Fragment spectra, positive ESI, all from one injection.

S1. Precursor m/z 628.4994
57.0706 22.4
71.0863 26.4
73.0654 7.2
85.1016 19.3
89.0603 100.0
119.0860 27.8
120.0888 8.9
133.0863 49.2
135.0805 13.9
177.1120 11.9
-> [M+NH4]+ of C32H66O10; a weak lead is CCCCCCCCCCCCCCOCCOCCOCCOCCOCCOCCOCCOCCOCCO or something close to it. RT 264 s.
Assigned peaks: 177.1120: C8H17O4+; 135.0805: C9H11O+; 133.0863: C6H13O3+; 119.0860: C9H11+; 89.0603: C4H9O2+; 85.1016: C6H13+; 73.0654: C4H9O+; 71.0863: C5H11+; 57.0706: C4H9+
Possible structures for C32H66O10 [M+NH4]+ (probability): CCCCCCCCCCCCCCOCCOCCOCCOCCOCCOCCOCCOCCOCCO, p=51%; CCCCCCCCCCCCOCCCCOCCOCCOCCOCCOCCOCCOCCOCCO, p=3%; other, p=46%

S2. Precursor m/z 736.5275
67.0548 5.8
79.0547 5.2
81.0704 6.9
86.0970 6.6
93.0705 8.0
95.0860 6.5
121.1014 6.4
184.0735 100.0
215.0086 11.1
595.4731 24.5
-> Best ion formula, uncertain: C42H75NO7P+. The spectrum may be mixed. RT 495 s.
Assigned peaks: 184.0735: C5H15NO4P+; 121.1014: C9H13+; 95.0860: C7H11+; 93.0705: C7H9+; 86.0970: C5H12N+; 81.0704: C6H9+; 79.0547: C6H7+; 67.0548: C5H7+

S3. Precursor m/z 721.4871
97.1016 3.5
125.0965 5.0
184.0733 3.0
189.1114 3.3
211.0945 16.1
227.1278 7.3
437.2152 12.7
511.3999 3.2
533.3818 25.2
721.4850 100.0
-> Best ion formula, uncertain: C39H70NaO10+. RT 435 s.
Assigned peaks: 721.4850: C39H70NaO10+ precursor; 533.3818: C30H54NaO6+; 437.2152: C21H34NaO8+; 227.1278: C12H19O4+; 211.0945: C9H16NaO4+; 184.0733: C9H12O4+•; 125.0965: C8H13O+; 97.1016: C7H13+

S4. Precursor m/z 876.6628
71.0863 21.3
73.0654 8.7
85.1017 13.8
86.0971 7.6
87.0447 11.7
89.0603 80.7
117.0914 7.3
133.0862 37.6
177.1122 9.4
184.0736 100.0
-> Small ions: 117.0914 C6H13O2+, 89.0603 C4H9O2+, 87.0447 C4H7O2+, 86.0971 C5H12N+, 85.1017 C6H13+, 73.0654 C4H9O+, 71.0863 C5H11+. Commonly read as 89.0603 (polyethylene glycol unit), though other structures fit. RT 309 s.

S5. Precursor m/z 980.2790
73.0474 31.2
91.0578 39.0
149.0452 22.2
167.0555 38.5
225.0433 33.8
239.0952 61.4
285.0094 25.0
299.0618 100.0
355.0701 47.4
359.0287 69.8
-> Likely siloxane background ion. RT 264 s.

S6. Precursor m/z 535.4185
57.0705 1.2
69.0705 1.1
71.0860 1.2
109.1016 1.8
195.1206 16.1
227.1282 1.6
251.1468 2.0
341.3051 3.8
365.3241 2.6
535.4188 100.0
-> Small ions: 109.1016 C8H13+, 71.0860 C5H11+, 69.0705 C5H9+, 57.0705 C4H9+. RT 414 s.

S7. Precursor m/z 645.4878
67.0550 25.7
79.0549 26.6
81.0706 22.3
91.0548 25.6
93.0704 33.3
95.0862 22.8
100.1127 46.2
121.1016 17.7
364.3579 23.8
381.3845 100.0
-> Small ions: 121.1016 C9H13+, 100.1127 C6H14N+, 95.0862 C7H11+, 93.0704 C7H9+, 91.0548 C7H7+, 81.0706 C6H9+, 79.0549 C6H7+, 67.0550 C5H7+. Commonly read as 91.0548 (benzyl or tropylium), though other structures fit. Candidate ion formulas, none certain: C35H69N2O6S+ (100% of fragment height). RT 450 s.

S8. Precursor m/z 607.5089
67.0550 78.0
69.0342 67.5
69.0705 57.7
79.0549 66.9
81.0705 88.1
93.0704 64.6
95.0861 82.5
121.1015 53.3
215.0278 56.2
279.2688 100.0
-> Best ion formula, uncertain: C41H67O3+. RT 614 s.
Assigned peaks: 279.2688: C19H35O+; 121.1015: C9H13+; 95.0861: C7H11+; 93.0704: C7H9+; 81.0705: C6H9+; 79.0549: C6H7+; 69.0705: C5H9+; 69.0342: C4H5O+; 67.0550: C5H7+

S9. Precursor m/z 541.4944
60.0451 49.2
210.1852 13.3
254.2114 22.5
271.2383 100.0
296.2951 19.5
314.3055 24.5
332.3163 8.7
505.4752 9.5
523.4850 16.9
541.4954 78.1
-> Tentatively the lipid Cer 32:2;O3 (C32H61NO4, [M+NH4]+). RT 292 s.
Assigned peaks: 541.4954: C32H65N2O4+ precursor; 523.4850: C32H63N2O3+ (H2O lost); 505.4752: C32H61N2O2+ (2 H2O lost); 332.3163: C19H42NO3+; 314.3055: C19H40NO2+; 296.2951: C19H38NO+; 271.2383: C15H31N2O2+; 254.2114: C15H28NO2+; 210.1852: C13H24NO+; 60.0451: C2H6NO+

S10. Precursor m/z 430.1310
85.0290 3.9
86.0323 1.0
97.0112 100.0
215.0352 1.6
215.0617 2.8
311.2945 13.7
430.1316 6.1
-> Candidate ion formulas, none certain: C22H24NO6S+ (76% of fragment height). RT 267 s.

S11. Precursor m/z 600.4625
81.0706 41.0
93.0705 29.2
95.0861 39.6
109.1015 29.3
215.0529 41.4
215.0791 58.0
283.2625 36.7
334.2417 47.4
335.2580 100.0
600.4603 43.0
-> Small ions: 109.1015 C8H13+, 95.0861 C7H11+, 93.0705 C7H9+, 81.0706 C6H9+. RT 498 s.

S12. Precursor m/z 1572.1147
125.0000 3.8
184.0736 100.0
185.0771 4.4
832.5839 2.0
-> Best ion formula, uncertain: C86H161N2O18P2+. RT 580 s.
Assigned peaks: 184.0736: C5H15NO4P+

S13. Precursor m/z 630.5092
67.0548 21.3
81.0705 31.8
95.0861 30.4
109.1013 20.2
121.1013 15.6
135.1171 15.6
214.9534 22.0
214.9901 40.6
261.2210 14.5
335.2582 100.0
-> Best ion formula, uncertain: C39H68NO5+. RT 571 s.
Assigned peaks: 335.2582: C21H35O3+; 135.1171: C10H15+; 121.1013: C9H13+; 109.1013: C8H13+; 95.0861: C7H11+; 81.0705: C6H9+; 67.0548: C5H7+

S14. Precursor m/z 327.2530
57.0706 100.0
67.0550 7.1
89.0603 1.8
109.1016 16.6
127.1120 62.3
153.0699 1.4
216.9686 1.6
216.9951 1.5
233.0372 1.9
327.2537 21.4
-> Best ion formula, uncertain: C19H35O4+. RT 455 s.
Assigned peaks: 327.2537: C19H35O4+ precursor; 127.1120: C8H15O+; 109.1016: C8H13+; 67.0550: C5H7+; 57.0706: C4H9+

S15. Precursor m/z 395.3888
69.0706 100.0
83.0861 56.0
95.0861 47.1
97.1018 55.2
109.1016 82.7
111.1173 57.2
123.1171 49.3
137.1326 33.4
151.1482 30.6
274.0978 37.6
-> Likely formula C26H50O2 ([M+H]+, ion C26H51O2+). A better scan would help confirm this. RT 338 s.
Assigned peaks: 151.1482: C11H19+; 137.1326: C10H17+; 123.1171: C9H15+; 111.1173: C8H15+; 109.1016: C8H13+; 97.1018: C7H13+; 95.0861: C7H11+; 83.0861: C6H11+; 69.0706: C5H9+

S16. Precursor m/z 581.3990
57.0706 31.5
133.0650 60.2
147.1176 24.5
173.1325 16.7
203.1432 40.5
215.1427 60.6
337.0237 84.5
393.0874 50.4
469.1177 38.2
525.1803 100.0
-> Best ion formula, uncertain: C40H53O3+. The call may need more than this one scan. RT 266 s.

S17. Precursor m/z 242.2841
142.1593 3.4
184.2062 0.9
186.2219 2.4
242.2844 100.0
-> Tentatively Tetrabutylammonium, CCCC[N+](CCCC)(CCCC)CCCC (C16H36N, [M]+). RT 486 s.
Assigned peaks: 242.2844: C16H36N+ precursor; 186.2219: C12H28N+ (C4H8 lost); 184.2062: C12H26N+ (C4H10 lost); 142.1593: C9H20N+
Possible structures for C16H36N [M]+ (probability): Tetrabutylammonium, CCCC[N+](CCCC)(CCCC)CCCC, p=54%; other, p=46%

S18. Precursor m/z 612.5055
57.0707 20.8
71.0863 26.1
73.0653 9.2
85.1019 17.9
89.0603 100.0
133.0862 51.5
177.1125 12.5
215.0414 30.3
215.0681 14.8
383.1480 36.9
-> [M+NH4]+ of C32H66O9; a weak lead is CCCCCCCCCCCCCCCCOCCOCCOCCOCCOCCOCCOCCOCCO or something close to it. RT 341 s.
Assigned peaks: 215.0414: C5H11O9+; 85.1019: C6H13+; 73.0653: C4H9O+; 71.0863: C5H11+; 57.0707: C4H9+
Possible structures for C32H66O9 [M+NH4]+ (probability): CCCCCCCCCCCCCCCCOCCOCCOCCOCCOCCOCCOCCOCCO, p=67%; other, p=33%

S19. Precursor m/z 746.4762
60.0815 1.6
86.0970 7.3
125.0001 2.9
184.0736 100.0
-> Probably PC 34:8, C42H68NO8P, as [M+H]+. RT 351 s.
Assigned peaks: 184.0736: C5H15NO4P+; 86.0970: C5H12N+

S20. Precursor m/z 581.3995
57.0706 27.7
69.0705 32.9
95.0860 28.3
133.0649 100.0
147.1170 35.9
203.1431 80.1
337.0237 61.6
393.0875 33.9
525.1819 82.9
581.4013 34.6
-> Likely formula C40H52O3 ([M+H]+, ion C40H53O3+). RT 354 s.
Assigned peaks: 581.4013: C40H53O3+ precursor; 203.1431: C14H19O+; 147.1170: C11H15+; 133.0649: C9H9O+; 95.0860: C7H11+; 69.0705: C5H9+; 57.0706: C4H9+
Possible structures for C40H52O3 [M+H]+ (probability): Phoenicoxanthin, CC(C=CC=C(C)C=CC1=C(C)C(=O)CCC1(C)C)=CC=CC=C(C)C=CC=C(C)C=CC1=C(C)C(=O)C(O)CC1(C)C, p=15%; other, p=85%

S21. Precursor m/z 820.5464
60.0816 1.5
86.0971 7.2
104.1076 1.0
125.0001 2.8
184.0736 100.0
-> Probably PC 38:7;O, C46H78NO9P, as [M+H]+. RT 482 s.
Assigned peaks: 184.0736: C5H15NO4P+; 86.0971: C5H12N+

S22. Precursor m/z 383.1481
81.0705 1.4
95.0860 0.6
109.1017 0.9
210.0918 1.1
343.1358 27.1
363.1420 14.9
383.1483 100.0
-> Precursor loses HF to 363.1420. Small ions: 81.0705 C6H9+. RT 310 s.

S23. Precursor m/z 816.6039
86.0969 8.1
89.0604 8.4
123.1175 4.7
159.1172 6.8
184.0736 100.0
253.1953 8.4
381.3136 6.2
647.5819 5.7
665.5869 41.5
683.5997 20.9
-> Small ions: 159.1172 C12H15+, 89.0604 C4H9O2+, 86.0969 C5H12N+. RT 439 s.

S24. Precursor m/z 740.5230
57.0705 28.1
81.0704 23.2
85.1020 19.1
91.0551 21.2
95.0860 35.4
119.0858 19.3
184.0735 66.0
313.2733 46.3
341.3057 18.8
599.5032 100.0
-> Composition C41H75NO8P+; not identified further. Likely class: Glycerophospholipids. RT 604 s.
Assigned peaks: 341.3057: C21H41O3+; 184.0735: C5H15NO4P+; 119.0858: C9H11+; 95.0860: C7H11+; 91.0551: C7H7+; 85.1020: C6H13+; 81.0704: C6H9+; 57.0705: C4H9+

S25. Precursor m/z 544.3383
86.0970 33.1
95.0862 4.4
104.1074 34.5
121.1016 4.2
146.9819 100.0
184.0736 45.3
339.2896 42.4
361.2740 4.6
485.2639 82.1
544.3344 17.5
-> Probably LPC 18:1, C26H52NO7P, as [M+Na]+. RT 239 s.
Assigned peaks: 544.3344: C26H52NNaO7P+ precursor; 485.2639: C23H43NaO7P+ (C3H9N lost); 146.9819: C2H5NaO4P+; 121.1016: C9H13+; 104.1074: C5H14NO+; 95.0862: C7H11+; 86.0970: C5H12N+

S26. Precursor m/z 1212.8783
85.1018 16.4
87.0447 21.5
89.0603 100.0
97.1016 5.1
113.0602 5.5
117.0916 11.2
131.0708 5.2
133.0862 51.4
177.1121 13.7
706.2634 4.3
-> Likely formula C60H122O22 ([M+NH4]+, ion C60H126NO22+). RT 366 s.
Assigned peaks: 177.1121: C8H17O4+; 133.0862: C6H13O3+; 131.0708: C6H11O3+; 117.0916: C6H13O2+; 113.0602: C6H9O2+; 97.1016: C7H13+; 89.0603: C4H9O2+; 87.0447: C4H7O2+; 85.1018: C6H13+
Possible structures for C60H122O22 [M+NH4]+ (probability): CCCCCCCCCCCCCCCCCCOCCOCCOCCOCCOCCOCCOCCOCCOCCOCCOCCOCCOCCOCCOCCOCCOCCOCCOCCOCCOCCO, p=42%; other, p=58%

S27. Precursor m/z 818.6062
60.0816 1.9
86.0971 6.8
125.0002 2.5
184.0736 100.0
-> Likely formula C48H84NO7P ([M+H]+, ion C48H85NO7P+). RT 605 s.
Assigned peaks: 184.0736: C5H15NO4P+; 86.0971: C5H12N+

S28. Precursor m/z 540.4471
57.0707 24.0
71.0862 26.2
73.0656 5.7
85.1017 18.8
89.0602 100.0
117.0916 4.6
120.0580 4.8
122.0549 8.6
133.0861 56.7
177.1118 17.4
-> [M+NH4]+ of C28H58O8; a weak lead is CCCCCCCCCCCCCCOCCOCCOCCOCCOCCOCCOCCO or something close to it. RT 266 s.
Assigned peaks: 117.0916: C6H13O2+; 85.1017: C6H13+; 73.0656: C4H9O+; 71.0862: C5H11+; 57.0707: C4H9+
Possible structures for C28H58O8 [M+NH4]+ (probability): CCCCCCCCCCCCCCOCCOCCOCCOCCOCCOCCOCCO, p=60%; other, p=40%

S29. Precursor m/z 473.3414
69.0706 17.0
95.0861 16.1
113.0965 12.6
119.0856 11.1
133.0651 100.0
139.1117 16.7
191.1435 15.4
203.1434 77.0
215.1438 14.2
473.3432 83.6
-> Best ion formula, uncertain: C33H45O2+. RT 445 s.
Assigned peaks: 473.3432: C33H45O2+ precursor; 215.1438: C15H19O+; 203.1434: C14H19O+; 191.1435: C13H19O+; 139.1117: C9H15O+; 133.0651: C9H9O+; 119.0856: C9H11+; 113.0965: C7H13O+; 95.0861: C7H11+; 69.0706: C5H9+

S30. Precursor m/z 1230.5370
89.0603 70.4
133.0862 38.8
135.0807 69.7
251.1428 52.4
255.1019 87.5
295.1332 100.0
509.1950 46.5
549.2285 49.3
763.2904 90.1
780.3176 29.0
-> Small ions: 133.0862 C6H13O3+, 89.0603 C4H9O2+. Commonly read as 133.0862 (polyethylene glycol unit), 89.0603 (polyethylene glycol unit), though other structures fit. RT 276 s.

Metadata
Source: Danio rerio
MS platform: Thermo Q Exactive HF-X Orbitrap
Sample metadata: time: 4 weeks; method: reversed phase C18, positive/negative switching, lipidomics; genotype: tango2 mutant; material: muscle; chromatography: Reversed phase; ACQUITY UPLC BEH C18 (100 x 2.1mm,1.7um)
Study: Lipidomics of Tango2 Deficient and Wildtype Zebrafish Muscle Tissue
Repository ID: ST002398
